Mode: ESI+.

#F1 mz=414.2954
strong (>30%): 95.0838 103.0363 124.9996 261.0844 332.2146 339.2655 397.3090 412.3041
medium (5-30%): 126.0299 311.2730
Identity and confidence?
Ion formula probably C26H40NO3+. This ion alone may not settle the call. Some main peaks are unassigned, so the spectrum may be mixed. Retention time: 506 s.

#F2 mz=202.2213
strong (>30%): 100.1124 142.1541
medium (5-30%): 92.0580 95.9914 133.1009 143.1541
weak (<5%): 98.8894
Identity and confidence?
Unassigned. Retention time: 509 s.

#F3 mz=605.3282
strong (>30%): 357.1785 [C20H25N2O4+] 605.3305 [C34H45N4O6+ (precursor)]
medium (5-30%): 303.1675 [C17H23N2O3+] 317.1837 [C18H25N2O3+] 358.1860 [C20H26N2O4+•] 359.1744 [C23H23N2O2+] 603.3115
weak (<5%): 283.1429 [C17H19N2O2+] 395.3002 481.2591
Best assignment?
Likely formula C34H44N4O6 ([M+H]+, ion C34H45N4O6+). Likely class: Tetrapyrroles and derivatives. Retention time: 521 s.
Chance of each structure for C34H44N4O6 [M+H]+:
C=CC1=C(C)C(Cc2[nH]c(CC3N=C(CC4NC(=O)C(C)C4=CC)C(C)=C3CCC(=O)O)c(CCC(=O)OC)c2C)NC1=O 0.14
none of these 0.86

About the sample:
Organism: Homo sapiens
Mass spectrometer: micrOTOF-Q II
Study design: Metabolomics and lipidomics of cells infected with SARS-CoV-2 to find biomarkers of the inflammatory condition.
Run details: method: HPLC-MS, micrOTOF-Q II
Study: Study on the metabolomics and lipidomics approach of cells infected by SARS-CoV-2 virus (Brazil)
